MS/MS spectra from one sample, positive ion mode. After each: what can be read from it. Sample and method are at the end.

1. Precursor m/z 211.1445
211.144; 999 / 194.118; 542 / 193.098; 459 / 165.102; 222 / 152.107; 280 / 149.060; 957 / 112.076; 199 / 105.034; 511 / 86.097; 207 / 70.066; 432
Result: Ion C11H19N2O2+, likely [M+H]+ of C11H18N2O2; structure open. Estimated probability 0.78. Retention time: 133 s.
Peaks: 211.144: C11H19N2O2+ precursor; 194.118: C11H16NO2+ (loss of NH3); 165.102: C9H13N2O+ (loss of C2H6O); 152.107: C9H14NO+ (loss of C2H5NO); 112.076: C6H10NO+ (loss of C5H9NO); 105.034: C7H5O+ (loss of C4H14N2O); 86.097: C5H12N+ (loss of C6H7NO2); 70.066: C4H8N+ (loss of C7H11NO2)

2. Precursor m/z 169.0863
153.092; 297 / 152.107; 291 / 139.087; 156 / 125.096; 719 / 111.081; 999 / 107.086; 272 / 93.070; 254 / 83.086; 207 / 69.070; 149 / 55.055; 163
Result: Mass differences fit CO2 to 125.096, C3H2O3 to 83.086. Small ions: 139.087 C7H11N2O+, 125.096 C8H13O+, 111.081 C7H11O+, 107.086 C8H11+, 93.070 C7H9+, 83.086 C6H11+, 69.070 C5H9+, 55.055 C4H7+. Retention time: 133 s.

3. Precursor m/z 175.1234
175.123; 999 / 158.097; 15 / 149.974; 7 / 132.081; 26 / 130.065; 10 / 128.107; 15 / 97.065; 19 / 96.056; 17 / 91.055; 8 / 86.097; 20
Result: The ion is C11H15N2+. Retention time: 134 s.

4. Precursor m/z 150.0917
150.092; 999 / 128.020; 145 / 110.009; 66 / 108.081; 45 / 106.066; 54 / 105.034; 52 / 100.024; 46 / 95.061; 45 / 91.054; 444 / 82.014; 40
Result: Ion C9H12NO+, likely [M+H]+ of C9H11NO; structure open. Estimated probability 0.80. Retention time: 135 s.
Ranked candidates for C9H11NO [M+H]+: N-Methyl-2-phenylacetamide, CNC(=O)Cc1ccccc1 (0.14); N-benzylacetamide, CC(=O)NCc1ccccc1 (0.07); other (0.79)
Peaks: 150.092: C9H12NO+ precursor; 108.081: C7H10N+ (loss of C2H2O); 106.066: C7H8N+ (loss of C2H4O); 105.034: C7H5O+ (loss of C2H7N); 91.054: C7H7+ (loss of C2H5NO)

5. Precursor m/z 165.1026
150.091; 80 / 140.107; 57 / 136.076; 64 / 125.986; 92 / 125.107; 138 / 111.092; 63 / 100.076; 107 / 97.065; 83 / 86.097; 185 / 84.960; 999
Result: Tentative composition C9H13N2O+. A better scan would help confirm this. Much of the strong signal is not assigned to this ion. Retention time: 135 s.

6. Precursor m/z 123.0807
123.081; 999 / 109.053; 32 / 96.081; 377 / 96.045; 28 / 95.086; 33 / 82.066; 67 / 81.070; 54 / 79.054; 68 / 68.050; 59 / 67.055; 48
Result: Ion C8H11O+, likely [M+H]+ of C8H10O; structure open. Retention time: 135 s.

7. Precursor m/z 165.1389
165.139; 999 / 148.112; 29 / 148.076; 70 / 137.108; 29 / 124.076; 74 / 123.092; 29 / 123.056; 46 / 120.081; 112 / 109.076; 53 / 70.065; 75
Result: Tentative composition C10H17N2+. Estimated probability 0.88. Retention time: 136 s.
Peaks: 165.139: C10H17N2+ precursor; 148.112: C10H14N+ (loss of NH3); 137.108: C8H13N2+ (loss of C2H4); 123.092: C7H11N2+ (loss of C3H6); 120.081: C8H10N+ (loss of C2H7N); 109.076: C6H9N2+ (loss of C4H8); 70.065: C4H8N+ (loss of C6H9N)

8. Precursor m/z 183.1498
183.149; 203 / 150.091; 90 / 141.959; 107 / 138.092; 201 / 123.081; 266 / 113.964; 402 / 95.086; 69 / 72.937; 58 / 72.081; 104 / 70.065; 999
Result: Tentative composition C10H19N2O+. Estimated probability 0.59. Retention time: 136 s.
Ranked candidates for C10H18N2O [M+H]+: piperidin-1-yl(pyrrolidin-2-yl)methanone, O=C(C1CCCN1)N1CCCCC1 (0.06); N-cyclopentylpyrrolidine-2-carboxamide, O=C(NC1CCCC1)C1CCCN1 (0.05); other (0.89)
Peaks: 183.149: C10H19N2O+ precursor; 138.092: C8H12NO+ (loss of C2H7N); 123.081: C8H11O+ (loss of C2H8N2); 95.086: C7H11+ (loss of C3H8N2O); 72.081: C4H10N+ (loss of C6H9NO); 70.065: C4H8N+ (loss of C6H11NO)

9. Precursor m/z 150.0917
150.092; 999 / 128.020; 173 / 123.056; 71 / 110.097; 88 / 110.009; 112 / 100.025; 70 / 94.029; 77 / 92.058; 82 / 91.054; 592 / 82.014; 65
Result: Ion C9H12NO+, likely [M+H]+ of C9H11NO; structure open. Estimated probability 0.78. Retention time: 137 s.
Ranked candidates for C9H11NO [M+H]+: N-Methyl-2-phenylacetamide, CNC(=O)Cc1ccccc1 (0.14); N-benzylacetamide, CC(=O)NCc1ccccc1 (0.07); other (0.79)
Peaks: 150.092: C9H12NO+ precursor; 94.029: C5H4NO+ (loss of C4H8); 91.054: C7H7+ (loss of C2H5NO)

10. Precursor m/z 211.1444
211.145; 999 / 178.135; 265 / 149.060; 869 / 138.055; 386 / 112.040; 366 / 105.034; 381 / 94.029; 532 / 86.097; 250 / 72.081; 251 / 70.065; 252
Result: Ion C11H19N2O2+, likely [M+H]+ of C11H18N2O2; structure open. Estimated probability 0.83. Retention time: 138 s.
Peaks: 211.145: C11H19N2O2+ precursor; 138.055: C7H8NO2+ (loss of C4H11N); 112.040: C5H6NO2+ (loss of C6H13N); 105.034: C7H5O+ (loss of C4H14N2O); 94.029: C5H4NO+ (loss of C6H15NO); 86.097: C5H12N+ (loss of C6H7NO2); 72.081: C4H10N+ (loss of C7H9NO2); 70.065: C4H8N+ (loss of C7H11NO2)

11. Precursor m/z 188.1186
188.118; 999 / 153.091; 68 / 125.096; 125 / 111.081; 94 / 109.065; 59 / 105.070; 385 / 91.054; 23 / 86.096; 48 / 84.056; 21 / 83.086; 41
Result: Small ions: 125.096 C8H13O+, 111.081 C7H11O+, 105.070 C8H9+, 91.054 C7H7+, 86.096 C5H12N+, 84.056 C3H6N3+, 83.086 C6H11+. Retention time: 138 s.

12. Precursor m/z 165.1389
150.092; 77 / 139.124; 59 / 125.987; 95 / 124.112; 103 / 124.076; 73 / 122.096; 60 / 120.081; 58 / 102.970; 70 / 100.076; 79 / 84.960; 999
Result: Tentative composition C10H17N2+. A better scan would help confirm this. Much of the strong signal is not assigned to this ion. Retention time: 138 s.

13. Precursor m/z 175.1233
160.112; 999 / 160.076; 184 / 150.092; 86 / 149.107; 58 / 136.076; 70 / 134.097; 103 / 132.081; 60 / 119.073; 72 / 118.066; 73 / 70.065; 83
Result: Tentative composition C11H15N2+. Retention time: 139 s.

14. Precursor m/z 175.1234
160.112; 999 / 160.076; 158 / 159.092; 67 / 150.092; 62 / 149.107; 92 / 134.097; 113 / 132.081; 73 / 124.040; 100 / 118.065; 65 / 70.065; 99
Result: Tentative composition C11H15N2+. Retention time: 139 s.

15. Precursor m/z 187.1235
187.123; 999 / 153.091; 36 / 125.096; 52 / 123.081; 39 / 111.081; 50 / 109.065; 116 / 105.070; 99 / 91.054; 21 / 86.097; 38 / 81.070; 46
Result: Small ions: 105.070 C8H9+, 91.054 C7H7+, 81.070 C6H9+. Often a marker: 91.054 (benzyl or tropylium); isomers are possible. Retention time: 139 s.

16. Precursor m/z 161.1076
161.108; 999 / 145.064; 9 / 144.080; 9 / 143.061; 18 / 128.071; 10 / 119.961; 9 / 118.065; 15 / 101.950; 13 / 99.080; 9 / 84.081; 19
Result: The ion is C10H13N2+. Retention time: 140 s.

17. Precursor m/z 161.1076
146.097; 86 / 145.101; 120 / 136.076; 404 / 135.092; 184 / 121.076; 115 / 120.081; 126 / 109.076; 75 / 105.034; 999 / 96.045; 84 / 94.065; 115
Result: Tentative composition C10H13N2+. A better scan would help confirm this. Much of the strong signal is not assigned to this ion. Retention time: 141 s.

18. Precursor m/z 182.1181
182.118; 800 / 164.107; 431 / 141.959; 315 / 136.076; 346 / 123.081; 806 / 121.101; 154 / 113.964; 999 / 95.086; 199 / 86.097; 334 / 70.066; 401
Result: Ion C10H16NO2+, likely [M+H]+ of C10H15NO2; structure open. Estimated probability 0.86. Retention time: 141 s.
Peaks: 182.118: C10H16NO2+ precursor; 164.107: C10H14NO+ (loss of H2O); 136.076: C8H10NO+ (loss of C2H6O); 123.081: C8H11O+ (loss of C2H5NO); 121.101: C9H13+ (loss of CH3NO2); 95.086: C7H11+ (loss of C3H5NO2); 86.097: C5H12N+ (loss of C5H4O2); 70.066: C4H8N+ (loss of C6H8O2)

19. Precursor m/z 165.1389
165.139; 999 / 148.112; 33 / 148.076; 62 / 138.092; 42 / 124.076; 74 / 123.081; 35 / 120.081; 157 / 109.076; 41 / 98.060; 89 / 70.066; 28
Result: Tentative composition C10H17N2+. Estimated probability 0.88. Retention time: 141 s.
Peaks: 165.139: C10H17N2+ precursor; 148.112: C10H14N+ (loss of NH3); 120.081: C8H10N+ (loss of C2H7N); 109.076: C6H9N2+ (loss of C4H8); 70.066: C4H8N+ (loss of C6H9N)

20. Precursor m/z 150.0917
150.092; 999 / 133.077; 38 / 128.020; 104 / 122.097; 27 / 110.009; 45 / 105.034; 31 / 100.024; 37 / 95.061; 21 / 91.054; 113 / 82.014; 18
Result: Ion C9H12NO+, likely [M+H]+ of C9H11NO; structure open. Retention time: 142 s.

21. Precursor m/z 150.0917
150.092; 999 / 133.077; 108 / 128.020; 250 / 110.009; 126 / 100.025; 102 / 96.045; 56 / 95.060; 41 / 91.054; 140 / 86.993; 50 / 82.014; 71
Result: Tentative composition C9H12NO+. Retention time: 142 s.

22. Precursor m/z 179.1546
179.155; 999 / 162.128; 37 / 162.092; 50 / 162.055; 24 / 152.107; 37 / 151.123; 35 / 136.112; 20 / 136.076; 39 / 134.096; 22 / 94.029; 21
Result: Tentative composition C11H19N2+. Retention time: 143 s.

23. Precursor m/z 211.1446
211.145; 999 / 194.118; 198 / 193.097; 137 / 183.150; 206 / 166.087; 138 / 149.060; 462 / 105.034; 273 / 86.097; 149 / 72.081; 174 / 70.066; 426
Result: Ion C11H19N2O2+, likely [M+H]+ of C11H18N2O2; structure open. Estimated probability 0.89. Retention time: 143 s.
Peaks: 211.145: C11H19N2O2+ precursor; 194.118: C11H16NO2+ (loss of NH3); 183.150: C10H19N2O+ (loss of CO); 166.087: C9H12NO2+ (loss of C2H7N); 105.034: C7H5O+ (loss of C4H14N2O); 86.097: C5H12N+ (loss of C6H7NO2); 72.081: C4H10N+ (loss of C7H9NO2); 70.066: C4H8N+ (loss of C7H11NO2)

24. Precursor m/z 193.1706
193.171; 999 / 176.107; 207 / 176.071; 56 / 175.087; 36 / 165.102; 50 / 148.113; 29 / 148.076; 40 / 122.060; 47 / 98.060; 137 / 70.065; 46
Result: Mass differences fit C2H7N to 148.113. Small ions: 148.113 C10H14N+, 70.065 C4H8N+. Often a marker: 70.065 (proline immonium); isomers are possible. Retention time: 144 s.

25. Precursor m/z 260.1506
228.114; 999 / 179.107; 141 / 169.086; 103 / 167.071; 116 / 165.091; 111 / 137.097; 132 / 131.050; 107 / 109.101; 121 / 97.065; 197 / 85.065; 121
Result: Tentative composition C12H22NO5+. Estimated probability 0.75. Retention time: 144 s.
Peaks: 179.107: C11H15O2+ (loss of CH7NO3); 169.086: C9H13O3+ (loss of C3H9NO2); 167.071: C9H11O3+ (loss of C3H11NO2); 165.091: C10H13O2+ (loss of C2H9NO3); 137.097: C9H13O+ (loss of C3H9NO4); 131.050: C9H7O+ (loss of C3H15NO4); 109.101: C8H13+ (loss of C4H9NO5); 97.065: C6H9O+ (loss of C6H13NO4); 85.065: C5H9O+ (loss of C7H13NO4)

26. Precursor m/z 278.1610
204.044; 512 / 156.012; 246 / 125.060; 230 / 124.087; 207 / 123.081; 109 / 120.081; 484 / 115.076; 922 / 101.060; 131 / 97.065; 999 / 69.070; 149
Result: Tentative composition C12H24NO6+. Estimated probability 0.76. Retention time: 145 s.
Peaks: 125.060: C7H9O2+ (loss of C5H15NO4); 123.081: C8H11O+ (loss of C4H13NO5); 115.076: C6H11O2+ (loss of C6H13NO4); 101.060: C5H9O2+ (loss of C7H15NO4); 97.065: C6H9O+ (loss of C6H15NO5); 69.070: C5H9+

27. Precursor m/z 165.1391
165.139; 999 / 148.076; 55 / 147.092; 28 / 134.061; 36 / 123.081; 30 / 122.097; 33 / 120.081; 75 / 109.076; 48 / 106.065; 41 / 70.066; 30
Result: Tentative composition C10H17N2+. Estimated probability 0.82. Retention time: 147 s.
Ranked candidates for C10H16N2 [M+H]+: C1=C(C2=NCCCC2)CCCN1 (0.11); other (0.89)
Peaks: 165.139: C10H17N2+ precursor; 122.097: C8H12N+ (loss of C2H5N); 120.081: C8H10N+ (loss of C2H7N); 109.076: C6H9N2+ (loss of C4H8); 106.065: C7H8N+ (loss of C3H9N); 70.066: C4H8N+ (loss of C6H9N)

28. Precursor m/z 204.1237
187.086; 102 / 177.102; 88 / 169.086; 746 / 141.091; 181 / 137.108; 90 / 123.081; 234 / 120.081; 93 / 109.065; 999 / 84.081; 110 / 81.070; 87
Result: Mass differences fit H2O + NH3 to 169.086. Small ions: 141.091 C8H13O2+, 137.108 C8H13N2+, 84.081 C5H10N+, 81.070 C6H9+. Tentative formulas, best first: C9H18NO4+ (70% of fragment height). Retention time: 147 s.

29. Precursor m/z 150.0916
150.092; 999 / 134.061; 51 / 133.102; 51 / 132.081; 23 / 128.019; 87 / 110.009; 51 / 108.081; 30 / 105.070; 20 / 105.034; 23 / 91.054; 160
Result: Tentative composition C9H12NO+. Estimated probability 0.89. Retention time: 147 s.
Peaks: 150.092: C9H12NO+ precursor; 134.061: C8H8NO+ (loss of CH4); 132.081: C9H10N+ (loss of H2O); 108.081: C7H10N+ (loss of C2H2O); 105.070: C8H9+ (loss of CH3NO); 105.034: C7H5O+ (loss of C2H7N); 91.054: C7H7+ (loss of C2H5NO)

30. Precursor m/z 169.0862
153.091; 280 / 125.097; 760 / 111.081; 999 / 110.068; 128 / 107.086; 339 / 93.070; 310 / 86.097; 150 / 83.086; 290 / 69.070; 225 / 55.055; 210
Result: Mass differences fit CO2 to 125.097, C3H2O3 to 83.086. Small ions: 125.097 C8H13O+, 111.081 C7H11O+, 107.086 C8H11+, 93.070 C7H9+, 83.086 C6H11+, 69.070 C5H9+, 55.055 C4H7+. Retention time: 147 s.

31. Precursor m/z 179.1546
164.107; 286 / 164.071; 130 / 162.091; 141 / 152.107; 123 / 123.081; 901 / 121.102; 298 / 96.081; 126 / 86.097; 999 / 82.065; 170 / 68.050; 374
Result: Ion C11H19N2+, likely [M+H]+ of C11H18N2; structure open. A better scan would help confirm this. Estimated probability 0.79. Retention time: 148 s.
Peaks: 121.102: C9H13+ (loss of C2H6N2); 96.081: C6H10N+ (loss of C5H9N); 86.097: C5H12N+ (loss of C6H7N); 82.065: C5H8N+ (loss of C6H11N); 68.050: C4H6N+ (loss of C7H13N)

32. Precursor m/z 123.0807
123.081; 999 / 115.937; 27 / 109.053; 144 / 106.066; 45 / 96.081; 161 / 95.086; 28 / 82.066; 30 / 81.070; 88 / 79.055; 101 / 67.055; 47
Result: The ion is C8H11O+. Possibly formed in the source. Retention time: 149 s.

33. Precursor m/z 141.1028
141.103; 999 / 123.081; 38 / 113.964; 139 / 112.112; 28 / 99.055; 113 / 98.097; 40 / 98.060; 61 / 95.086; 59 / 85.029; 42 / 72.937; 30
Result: Ion C7H13N2O+, likely [M+H]+ of C7H12N2O; structure open. Retention time: 149 s.

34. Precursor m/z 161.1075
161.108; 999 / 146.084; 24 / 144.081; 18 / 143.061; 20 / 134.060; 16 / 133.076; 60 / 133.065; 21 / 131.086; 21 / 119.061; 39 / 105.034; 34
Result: Tentative composition C10H13N2+. Estimated probability 0.79. Retention time: 149 s.
Ranked candidates for C10H12N2 [M+H]+: 2,8-diazatricyclo[7.3.0.03,7]dodeca-1,3(7),8-triene, C1Cc2nc3c(nc2C1)CCC3 (0.11); other (0.89)
Peaks: 161.108: C10H13N2+ precursor; 146.084: C9H10N2+•; 144.081: C10H10N+ (loss of NH3); 133.076: C8H9N2+ (loss of C2H4); 119.061: C7H7N2+ (loss of C3H6)

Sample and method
Species: Homo sapiens
MS platform: Q Exactive
Study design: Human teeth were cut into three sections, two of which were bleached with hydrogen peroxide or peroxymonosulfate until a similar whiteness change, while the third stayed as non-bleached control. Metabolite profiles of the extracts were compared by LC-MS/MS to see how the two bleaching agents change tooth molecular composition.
Treatment: hydrogen peroxide bleaching
Material: tooth crown (enamel and dentin)
Method: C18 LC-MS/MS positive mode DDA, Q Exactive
Project: phase 3 300 human teeth samples
Tags: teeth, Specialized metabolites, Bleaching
